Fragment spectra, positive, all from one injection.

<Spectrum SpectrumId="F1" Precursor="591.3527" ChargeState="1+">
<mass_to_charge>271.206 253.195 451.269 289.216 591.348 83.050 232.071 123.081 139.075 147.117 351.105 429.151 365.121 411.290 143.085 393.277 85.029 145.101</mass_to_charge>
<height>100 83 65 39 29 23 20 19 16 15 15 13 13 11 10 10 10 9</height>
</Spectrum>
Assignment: Ion C33H51O9+, likely [M+H]+ of C33H50O9; structure open. Class: Steroids and steroid derivatives. Confidence 0.84. RT 248 s.
Peak assignments: 591.348: C33H51O9+ precursor; 451.269: C25H39O7+; 411.290: C27H39O3+; 393.277: C27H37O2+; 289.216: C19H29O2+; 271.206: C19H27O+; 253.195: C19H25+; 147.117: C11H15+; 145.101: C11H13+; 143.085: C11H11+; 139.075: C8H11O2+; 123.081: C8H11O+; 85.029: C4H5O2+; 83.050: C5H7O+

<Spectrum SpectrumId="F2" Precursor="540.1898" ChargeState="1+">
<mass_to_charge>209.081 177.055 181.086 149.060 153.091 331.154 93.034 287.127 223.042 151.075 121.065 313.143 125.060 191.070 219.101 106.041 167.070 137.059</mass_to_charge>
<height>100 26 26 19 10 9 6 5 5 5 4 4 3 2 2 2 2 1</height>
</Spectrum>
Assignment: Small ions: 93.034 C6H5O+. Tentative formulas, best first: C21H34NO15+ (98% of fragment height). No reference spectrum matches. RT 249 s.

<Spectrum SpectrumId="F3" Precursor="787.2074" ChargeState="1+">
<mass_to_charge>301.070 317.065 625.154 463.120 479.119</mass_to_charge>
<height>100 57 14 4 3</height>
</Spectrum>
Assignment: Ion C37H39O19+, likely [M]+ of C37H39O19; structure open. Class: Flavonoids. Confidence 0.88. RT 250 s.
Chance of each structure for C37H39O19 [M]+: Petunidin 3-(6''-p-coumarylglucoside)-5-glucoside, COc1cc(-c2[o+]c3cc(O)cc(OC4OC(CO)C(O)C(O)C4O)c3cc2OC2OC(COC(=O)C=Cc3ccc(O)cc3)C(O)C(O)C2O)cc(O)c1O (16%); COc1cc(-c2[o+]c3cc(O)cc(OC4OC(CO)C(O)C(O)C4O)c3cc2OC2OC(COC(=O)C=Cc3ccc(O)c(O)c3)C(O)C(O)C2O)ccc1O (in silico) (7%); none of these (77%)
Peak assignments: 625.154: C31H29O14+; 317.065: C16H13O7+; 301.070: C16H13O6+

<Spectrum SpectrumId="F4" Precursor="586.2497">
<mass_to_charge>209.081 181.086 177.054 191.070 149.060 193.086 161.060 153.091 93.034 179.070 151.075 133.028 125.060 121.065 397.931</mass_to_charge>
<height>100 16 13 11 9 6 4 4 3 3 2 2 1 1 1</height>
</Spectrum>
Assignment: Tentatively Citrusin B, COc1cc(C(O)C(CO)Oc2c(OC)cc(C=CCO)cc2OC)ccc1OC1OC(CO)C(O)C(O)C1O or a related isomer (C27H36O13, [M+NH4]+). Confidence 0.52. RT 250 s.
Chance of each structure for C27H36O13 [M+NH4]+: Citrusin B, COc1cc(C(O)C(CO)Oc2c(OC)cc(C=CCO)cc2OC)ccc1OC1OC(CO)C(O)C(O)C1O (30%); Guaiacylglycerol beta-sinapyl ether 7-O-glucoside, COc1cc(C(OC2OC(CO)C(O)C(O)C2O)C(CO)Oc2c(OC)cc(C=CCO)cc2OC)ccc1O (11%); COc1cc(C(O)C(CO)Oc2c(OC)cc(C=CCOC3OC(CO)C(O)C(O)C3O)cc2OC)ccc1O (3%); none of these (56%)
Peak assignments: 209.081: C11H13O4+; 193.086: C11H13O3+; 191.070: C11H11O3+; 181.086: C10H13O3+; 177.054: C10H9O3+; 161.060: C10H9O2+; 153.091: C9H13O2+; 149.060: C9H9O2+

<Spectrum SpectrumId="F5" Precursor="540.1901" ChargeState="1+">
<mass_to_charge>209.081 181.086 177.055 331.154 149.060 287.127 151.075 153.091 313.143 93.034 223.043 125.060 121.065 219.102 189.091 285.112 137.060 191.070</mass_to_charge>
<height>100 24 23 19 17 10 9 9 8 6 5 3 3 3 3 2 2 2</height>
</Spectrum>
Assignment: Small ions: 93.034 C6H5O+. Tentative formulas, best first: C21H34NO15+ (100% of fragment height). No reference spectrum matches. RT 251 s.

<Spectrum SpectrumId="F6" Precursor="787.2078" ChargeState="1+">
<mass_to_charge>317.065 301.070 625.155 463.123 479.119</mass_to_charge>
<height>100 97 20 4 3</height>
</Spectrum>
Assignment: Ion C37H39O19+, likely [M]+ of C37H39O19; structure open. Class: Flavonoids. Confidence 0.88. RT 252 s.
Chance of each structure for C37H39O19 [M]+: Petunidin 3-(6''-p-coumarylglucoside)-5-glucoside, COc1cc(-c2[o+]c3cc(O)cc(OC4OC(CO)C(O)C(O)C4O)c3cc2OC2OC(COC(=O)C=Cc3ccc(O)cc3)C(O)C(O)C2O)cc(O)c1O (16%); COc1cc(-c2[o+]c3cc(O)cc(OC4OC(CO)C(O)C(O)C4O)c3cc2OC2OC(COC(=O)C=Cc3ccc(O)c(O)c3)C(O)C(O)C2O)ccc1O (in silico) (7%); none of these (77%)
Peak assignments: 625.155: C31H29O14+; 463.123: C22H23O11+; 317.065: C16H13O7+; 301.070: C16H13O6+

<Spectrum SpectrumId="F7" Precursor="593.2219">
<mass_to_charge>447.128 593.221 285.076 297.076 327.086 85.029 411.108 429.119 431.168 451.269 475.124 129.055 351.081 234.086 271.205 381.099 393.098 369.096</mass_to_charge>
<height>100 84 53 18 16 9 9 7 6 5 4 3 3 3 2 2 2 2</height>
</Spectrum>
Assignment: Tentatively COc1cc(C(O)C(CO)Oc2c(OC)cc(CCCO)cc2OC)ccc1OC1OC(CO)C(O)C(O)C1O or a related isomer (C27H38O13, [M+Na]+). A better scan would help confirm this. Confidence 0.51. RT 252 s.
Chance of each structure for C27H38O13 [M+Na]+: COc1cc(C(O)C(CO)Oc2c(OC)cc(CCCO)cc2OC)ccc1OC1OC(CO)C(O)C(O)C1O (33%); none of these (67%)
Peak assignments: 593.221: C27H38NaO13+ precursor; 447.128: C20H24NaO10+; 431.168: C21H28NaO8+; 327.086: C16H16NaO6+; 297.076: C17H13O5+; 285.076: C16H13O5+; 85.029: C4H5O2+

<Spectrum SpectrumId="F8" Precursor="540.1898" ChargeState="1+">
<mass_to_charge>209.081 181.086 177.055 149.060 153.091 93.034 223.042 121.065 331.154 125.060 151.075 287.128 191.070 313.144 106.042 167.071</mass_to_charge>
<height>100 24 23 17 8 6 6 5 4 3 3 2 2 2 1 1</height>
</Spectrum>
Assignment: Ion formula probably C25H34NO10S+. Another ion of the same compound would help confirm this. Confidence 0.77. RT 253 s.
Peak assignments: 331.154: C19H23O5+; 223.042: C11H11O3S+; 209.081: C11H13O4+; 181.086: C10H13O3+; 177.055: C10H9O3+; 153.091: C9H13O2+; 149.060: C9H9O2+; 121.065: C8H9O+; 93.034: C6H5O+

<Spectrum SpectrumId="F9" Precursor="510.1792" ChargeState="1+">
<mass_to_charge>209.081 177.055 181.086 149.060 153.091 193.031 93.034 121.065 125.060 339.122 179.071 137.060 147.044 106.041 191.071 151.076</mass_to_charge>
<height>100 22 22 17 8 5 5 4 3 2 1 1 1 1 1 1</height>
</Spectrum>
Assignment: Ion formula probably C24H32NO9S+. A better scan would help confirm this. Confidence 0.77. RT 253 s.
Peak assignments: 209.081: C11H13O4+; 193.031: C10H9O2S+; 181.086: C10H13O3+; 177.055: C10H9O3+; 153.091: C9H13O2+; 149.060: C9H9O2+; 121.065: C8H9O+; 93.034: C6H5O+

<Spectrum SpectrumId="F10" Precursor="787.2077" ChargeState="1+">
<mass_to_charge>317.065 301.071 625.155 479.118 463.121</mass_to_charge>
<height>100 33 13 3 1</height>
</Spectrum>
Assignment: Tentatively Petunidin 3-(6''-p-coumarylglucoside)-5-glucoside, COc1cc(-c2[o+]c3cc(O)cc(OC4OC(CO)C(O)C(O)C4O)c3cc2OC2OC(COC(=O)C=Cc3ccc(O)cc3)C(O)C(O)C2O)cc(O)c1O or a related isomer (C37H39O19, [M]+). Class: Flavonoids. Confidence 0.52. RT 253 s.
Chance of each structure for C37H39O19 [M]+: Petunidin 3-(6''-p-coumarylglucoside)-5-glucoside, COc1cc(-c2[o+]c3cc(O)cc(OC4OC(CO)C(O)C(O)C4O)c3cc2OC2OC(COC(=O)C=Cc3ccc(O)cc3)C(O)C(O)C2O)cc(O)c1O (29%); COc1cc(-c2[o+]c3cc(O)cc(OC4OC(CO)C(O)C(O)C4O)c3cc2OC2OC(CO)C(OC(=O)C=Cc3ccc(O)cc3)C(O)C2O)cc(O)c1O (7%); none of these (64%)
Peak assignments: 625.155: C31H29O14+; 317.065: C16H13O7+; 301.071: C16H13O6+

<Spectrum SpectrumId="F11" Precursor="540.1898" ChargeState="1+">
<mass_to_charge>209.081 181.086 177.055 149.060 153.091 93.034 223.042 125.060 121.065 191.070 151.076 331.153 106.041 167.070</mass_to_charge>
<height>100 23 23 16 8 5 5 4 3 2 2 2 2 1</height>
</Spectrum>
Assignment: Ion formula probably C25H34NO10S+. Another ion of the same compound would help confirm this. Confidence 0.77. RT 254 s.
Peak assignments: 223.042: C11H11O3S+; 209.081: C11H13O4+; 181.086: C10H13O3+; 177.055: C10H9O3+; 153.091: C9H13O2+; 149.060: C9H9O2+; 93.034: C6H5O+

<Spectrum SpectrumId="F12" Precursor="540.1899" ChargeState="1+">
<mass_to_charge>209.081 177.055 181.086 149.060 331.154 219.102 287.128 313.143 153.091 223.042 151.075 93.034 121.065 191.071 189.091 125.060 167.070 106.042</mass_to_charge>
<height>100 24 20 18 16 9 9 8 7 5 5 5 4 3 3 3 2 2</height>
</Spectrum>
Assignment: Tentative formulas, best first: C21H34NO15+ (100% of fragment height). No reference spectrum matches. RT 255 s.

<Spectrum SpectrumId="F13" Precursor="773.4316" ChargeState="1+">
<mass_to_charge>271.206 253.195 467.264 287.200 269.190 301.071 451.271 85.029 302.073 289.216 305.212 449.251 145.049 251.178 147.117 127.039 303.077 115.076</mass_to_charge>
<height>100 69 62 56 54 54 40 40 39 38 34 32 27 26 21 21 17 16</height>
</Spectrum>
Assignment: Ion formula probably C39H65O15+. Class: Steroids and steroid derivatives. Confidence 0.84. RT 256 s.
Chance of each structure for C39H64O15 [M+H]+: CC1COC2(CC1OC1OC(COC3OC(CO)C(O)C(O)C3O)C(O)C(O)C1O)OC1CC3C4CCC5CC(O)CC(O)C5(C)C4CCC3(C)C1C2C (9%); CC(CCC1(O)OC2CC3C4CC(=O)C5CC(OC6OC(CO)C(O)C(O)C6O)CCC5(C)C4CCC3(C)C2C1C)COC1OC(CO)C(O)C(O)C1O (6%); CC(CCC1(O)OC2CC3C4CC=C5CC(OC6OC(CO)C(O)C(O)C6O)CC(O)C5(C)C4CCC3(C)C2C1C)COC1OC(CO)C(O)C(O)C1O (5%); none of these (80%)
Peak assignments: 467.264: C25H39O8+; 451.271: C25H39O7+; 305.212: C19H29O3+; 301.071: C16H13O6+; 289.216: C19H29O2+; 287.200: C19H27O2+; 271.206: C19H27O+; 269.190: C19H25O+; 253.195: C19H25+; 147.117: C11H15+; 145.049: C6H9O4+; 115.076: C6H11O2+; 85.029: C4H5O2+

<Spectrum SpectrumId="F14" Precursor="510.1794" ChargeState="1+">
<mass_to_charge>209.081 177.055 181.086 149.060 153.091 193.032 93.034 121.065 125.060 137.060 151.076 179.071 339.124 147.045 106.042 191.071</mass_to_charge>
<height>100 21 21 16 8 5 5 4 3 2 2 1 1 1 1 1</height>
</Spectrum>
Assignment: Ion formula probably C24H32NO9S+. A better scan would help confirm this. Confidence 0.75. RT 257 s.
Peak assignments: 209.081: C11H13O4+; 193.032: C10H9O2S+; 181.086: C10H13O3+; 177.055: C10H9O3+; 153.091: C9H13O2+; 149.060: C9H9O2+; 93.034: C6H5O+

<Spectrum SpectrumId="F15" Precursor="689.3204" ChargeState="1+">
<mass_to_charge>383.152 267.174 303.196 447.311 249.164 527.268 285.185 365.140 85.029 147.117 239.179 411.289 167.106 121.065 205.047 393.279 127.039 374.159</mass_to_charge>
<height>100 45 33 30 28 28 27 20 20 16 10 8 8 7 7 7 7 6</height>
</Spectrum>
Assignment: Ion C33H53O13S+, likely [M+H]+ of C33H52O13S; structure open. Confidence 0.82. RT 258 s.
Peak assignments: 527.268: C27H43O8S+; 411.289: C27H39O3+; 393.279: C27H37O2+; 383.152: C19H27O6S+; 303.196: C19H27O3+; 285.185: C19H25O2+; 267.174: C19H23O+; 249.164: C19H21+; 239.179: C18H23+; 167.106: C10H15O2+; 147.117: C11H15+; 121.065: C8H9O+; 85.029: C4H5O2+

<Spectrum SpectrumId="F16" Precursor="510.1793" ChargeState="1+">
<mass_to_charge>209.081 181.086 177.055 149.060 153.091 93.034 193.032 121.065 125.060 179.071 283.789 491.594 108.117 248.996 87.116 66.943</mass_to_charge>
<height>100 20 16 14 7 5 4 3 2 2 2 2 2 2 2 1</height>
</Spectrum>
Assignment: Ion formula probably C24H32NO9S+. A better scan would help confirm this. Confidence 0.75. RT 258 s.
Peak assignments: 209.081: C11H13O4+; 193.032: C10H9O2S+; 181.086: C10H13O3+; 177.055: C10H9O3+; 153.091: C9H13O2+; 149.060: C9H9O2+; 93.034: C6H5O+

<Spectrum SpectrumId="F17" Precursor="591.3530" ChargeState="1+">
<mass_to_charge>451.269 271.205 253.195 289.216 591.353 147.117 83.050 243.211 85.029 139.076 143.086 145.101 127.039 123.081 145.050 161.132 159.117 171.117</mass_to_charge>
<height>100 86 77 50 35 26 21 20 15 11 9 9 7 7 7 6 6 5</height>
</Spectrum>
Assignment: Ion C33H51O9+, likely [M+H]+ of C33H50O9; structure open. Class: Steroids and steroid derivatives. Confidence 0.86. RT 260 s.
Peak assignments: 591.353: C33H51O9+ precursor; 451.269: C25H39O7+; 289.216: C19H29O2+; 271.205: C19H27O+; 253.195: C19H25+; 243.211: C18H27+; 171.117: C13H15+; 161.132: C12H17+; 159.117: C12H15+; 147.117: C11H15+; 145.101: C11H13+; 145.050: C6H9O4+; 143.086: C11H11+; 139.076: C8H11O2+; 123.081: C8H11O+; 85.029: C4H5O2+; 83.050: C5H7O+

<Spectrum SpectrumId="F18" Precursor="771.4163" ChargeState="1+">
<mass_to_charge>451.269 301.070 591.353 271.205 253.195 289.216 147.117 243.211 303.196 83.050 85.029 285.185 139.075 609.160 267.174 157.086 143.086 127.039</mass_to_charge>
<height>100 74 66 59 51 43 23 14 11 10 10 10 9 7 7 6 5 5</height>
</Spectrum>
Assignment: Ion C39H63O15+, likely [M+H]+ of C39H62O15; structure open. Confidence 0.83. RT 260 s.
Peak assignments: 591.353: C33H51O9+; 451.269: C25H39O7+; 303.196: C19H27O3+; 301.070: C16H13O6+; 289.216: C19H29O2+; 285.185: C19H25O2+; 271.205: C19H27O+; 267.174: C19H23O+; 253.195: C19H25+; 243.211: C18H27+; 157.086: C8H13O3+; 147.117: C11H15+; 143.086: C11H11+; 139.075: C8H11O2+; 85.029: C4H5O2+; 83.050: C5H7O+

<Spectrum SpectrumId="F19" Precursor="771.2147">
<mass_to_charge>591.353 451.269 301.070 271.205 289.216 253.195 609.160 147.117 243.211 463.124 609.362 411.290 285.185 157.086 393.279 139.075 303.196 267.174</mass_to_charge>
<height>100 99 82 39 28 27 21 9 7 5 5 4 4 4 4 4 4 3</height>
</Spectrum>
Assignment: Ion C37H39O18+, likely [M]+ of C37H39O18; structure open. Much of the strong signal is not assigned to this ion. RT 261 s.

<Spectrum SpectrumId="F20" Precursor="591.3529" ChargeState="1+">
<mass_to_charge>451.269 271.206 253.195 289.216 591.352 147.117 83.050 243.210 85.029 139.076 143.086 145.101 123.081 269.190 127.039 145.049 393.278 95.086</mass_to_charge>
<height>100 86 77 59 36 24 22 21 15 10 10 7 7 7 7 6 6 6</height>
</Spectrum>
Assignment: Ion C33H51O9+, likely [M+H]+ of C33H50O9; structure open. Class: Steroids and steroid derivatives. Confidence 0.86. RT 261 s.
Peak assignments: 591.352: C33H51O9+ precursor; 451.269: C25H39O7+; 393.278: C27H37O2+; 289.216: C19H29O2+; 271.206: C19H27O+; 269.190: C19H25O+; 253.195: C19H25+; 243.210: C18H27+; 147.117: C11H15+; 145.101: C11H13+; 145.049: C6H9O4+; 143.086: C11H11+; 139.076: C8H11O2+; 123.081: C8H11O+; 95.086: C7H11+; 85.029: C4H5O2+; 83.050: C5H7O+

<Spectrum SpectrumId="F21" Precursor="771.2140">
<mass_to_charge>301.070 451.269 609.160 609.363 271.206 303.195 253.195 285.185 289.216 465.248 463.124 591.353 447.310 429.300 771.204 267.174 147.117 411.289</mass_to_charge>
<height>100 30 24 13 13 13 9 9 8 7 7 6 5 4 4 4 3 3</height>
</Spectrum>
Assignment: Tentatively Peonidin 3-(6''-p-coumarylglucoside)-5-glucoside, COc1cc(-c2[o+]c3cc(O)cc(OC4OC(CO)C(O)C(O)C4O)c3cc2OC2OC(COC(=O)C=Cc3ccc(O)cc3)C(O)C(O)C2O)ccc1O or a related isomer (C37H39O18, [M]+). Class: Flavonoids. Confidence 0.50. RT 262 s.
Peak assignments: 609.160: C31H29O13+; 463.124: C22H23O11+; 303.195: C19H27O3+; 301.070: C16H13O6+; 289.216: C19H29O2+; 285.185: C19H25O2+; 271.206: C19H27O+; 253.195: C19H25+

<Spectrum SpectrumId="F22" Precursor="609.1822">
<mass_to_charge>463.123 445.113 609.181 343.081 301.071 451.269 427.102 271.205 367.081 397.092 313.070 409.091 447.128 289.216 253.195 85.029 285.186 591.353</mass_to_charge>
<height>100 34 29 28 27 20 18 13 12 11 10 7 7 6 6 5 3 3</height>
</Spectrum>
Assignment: Tentatively COc1cc(-c2cc(=O)c3c(O)c(C4OC(CO)C(O)C(O)C4OC4OC(C)C(O)C(O)C4O)c(O)cc3o2)ccc1O or a related isomer (C28H32O15, [M+H]+). Confidence 0.52. RT 262 s.
Peak assignments: 609.181: C28H33O15+ precursor; 463.123: C22H23O11+; 447.128: C22H23O10+; 445.113: C22H21O10+; 427.102: C22H19O9+; 397.092: C21H17O8+; 367.081: C20H15O7+; 343.081: C18H15O7+; 313.070: C17H13O6+; 301.071: C16H13O6+; 271.205: C19H27O+; 253.195: C19H25+; 85.029: C4H5O2+

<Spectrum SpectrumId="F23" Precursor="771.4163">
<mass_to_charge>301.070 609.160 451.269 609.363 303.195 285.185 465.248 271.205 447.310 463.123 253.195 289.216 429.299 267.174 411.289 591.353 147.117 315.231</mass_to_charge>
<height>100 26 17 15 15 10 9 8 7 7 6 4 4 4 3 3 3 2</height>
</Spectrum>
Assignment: Ion formula probably C39H63O15+. Confidence 0.81. RT 262 s.
Peak assignments: 609.363: C33H53O10+; 465.248: C25H37O8+; 451.269: C25H39O7+; 447.310: C27H43O5+; 429.299: C27H41O4+; 303.195: C19H27O3+; 301.070: C16H13O6+; 289.216: C19H29O2+; 285.185: C19H25O2+; 271.205: C19H27O+; 253.195: C19H25+

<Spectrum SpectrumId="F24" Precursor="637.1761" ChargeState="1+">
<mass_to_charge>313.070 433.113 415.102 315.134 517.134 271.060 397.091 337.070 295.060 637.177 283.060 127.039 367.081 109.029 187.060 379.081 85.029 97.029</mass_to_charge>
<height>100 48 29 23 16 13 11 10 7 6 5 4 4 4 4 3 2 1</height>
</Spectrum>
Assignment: Tentatively CC(=O)OCC1OC(OC2C(c3c(O)cc(O)c4c(=O)cc(-c5ccc(O)cc5)oc34)OC(CO)C(O)C2O)C(O)C(O)C1O or a related isomer (C29H32O16, [M+H]+). Confidence 0.52. RT 263 s.
Chance of each structure for C29H32O16 [M+H]+: CC(=O)OCC1OC(OC2C(c3c(O)cc(O)c4c(=O)cc(-c5ccc(O)cc5)oc34)OC(CO)C(O)C2O)C(O)C(O)C1O (18%); none of these (82%)
Peak assignments: 637.177: C29H33O16+ precursor; 517.134: C25H25O12+; 433.113: C21H21O10+; 415.102: C21H19O9+; 397.091: C21H17O8+; 367.081: C20H15O7+; 337.070: C19H13O6+; 313.070: C17H13O6+; 295.060: C17H11O5+; 283.060: C16H11O5+; 271.060: C15H11O5+

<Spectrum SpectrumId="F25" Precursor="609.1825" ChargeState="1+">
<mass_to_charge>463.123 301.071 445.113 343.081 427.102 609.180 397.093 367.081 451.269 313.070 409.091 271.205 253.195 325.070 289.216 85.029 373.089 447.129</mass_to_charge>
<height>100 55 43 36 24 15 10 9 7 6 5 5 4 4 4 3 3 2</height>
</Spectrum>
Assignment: Tentatively COc1cc(-c2cc(=O)c3c(O)c(C4OC(CO)C(O)C(O)C4OC4OC(C)C(O)C(O)C4O)c(O)cc3o2)ccc1O or a related isomer (C28H32O15, [M+H]+). Confidence 0.52. RT 263 s.
Peak assignments: 609.180: C28H33O15+ precursor; 463.123: C22H23O11+; 445.113: C22H21O10+; 427.102: C22H19O9+; 397.093: C21H17O8+; 367.081: C20H15O7+; 343.081: C18H15O7+; 325.070: C18H13O6+; 313.070: C17H13O6+; 301.071: C16H13O6+; 271.205: C19H27O+; 253.195: C19H25+

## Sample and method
Source: Cordyline fruticosa
Acquired on: Orbitrap Fusion
Sample: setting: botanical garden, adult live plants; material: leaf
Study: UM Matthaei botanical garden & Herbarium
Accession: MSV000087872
